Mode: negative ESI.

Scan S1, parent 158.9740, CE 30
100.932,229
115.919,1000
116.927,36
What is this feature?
Reads as inorganic or metal-containing ion. (p = 0.80). Observed at 5.4 min.

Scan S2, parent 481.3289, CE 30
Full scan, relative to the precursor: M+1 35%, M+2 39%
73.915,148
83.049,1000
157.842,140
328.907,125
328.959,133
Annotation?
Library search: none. Tentative formulas, best first: C31H45O4- (score 0.12, explains 40%); C25H50ClO6- (score 0.11, explains 40%). Observed at 5.5 min.

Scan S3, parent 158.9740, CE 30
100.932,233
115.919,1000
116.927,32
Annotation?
Reads as inorganic or metal-containing ion. (p = 0.80). Observed at 5.4 min.

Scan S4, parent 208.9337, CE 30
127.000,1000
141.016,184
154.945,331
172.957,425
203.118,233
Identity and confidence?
Reads as inorganic or metal-containing ion. This scan alone may not settle the call. (p = 0.77). Observed at 5.5 min.

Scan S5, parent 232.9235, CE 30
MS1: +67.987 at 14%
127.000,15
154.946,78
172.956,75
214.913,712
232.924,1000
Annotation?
Reads as inorganic or metal-containing ion. (p = 0.80). Observed at 5.5 min.

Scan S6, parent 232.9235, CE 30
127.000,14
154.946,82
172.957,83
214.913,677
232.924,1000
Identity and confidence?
Reads as inorganic or metal-containing ion. (p = 0.80). Observed at 5.4 min.

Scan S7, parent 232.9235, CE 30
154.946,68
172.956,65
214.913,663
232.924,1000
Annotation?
Reads as inorganic or metal-containing ion. (p = 0.80). Observed at 5.4 min.

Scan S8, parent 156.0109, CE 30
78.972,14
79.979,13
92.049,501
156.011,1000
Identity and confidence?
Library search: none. Tentative formulas, best first: C6H6NO2S- (score 0.81, explains 72%). Top candidate: [M-H]- of C6H7NO2S. Observed at 5.4 min.

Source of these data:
Sample origin: Homo sapiens
Acquired on: Thermo Q Exactive Plus Orbitrap
Preparation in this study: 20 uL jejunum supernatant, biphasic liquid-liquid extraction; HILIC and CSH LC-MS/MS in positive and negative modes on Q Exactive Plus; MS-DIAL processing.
Method: CSH, negative mode
Material: jejunum lumen supernatant
Time: time point 8
Sample metadata: factor: Time point 8
Title: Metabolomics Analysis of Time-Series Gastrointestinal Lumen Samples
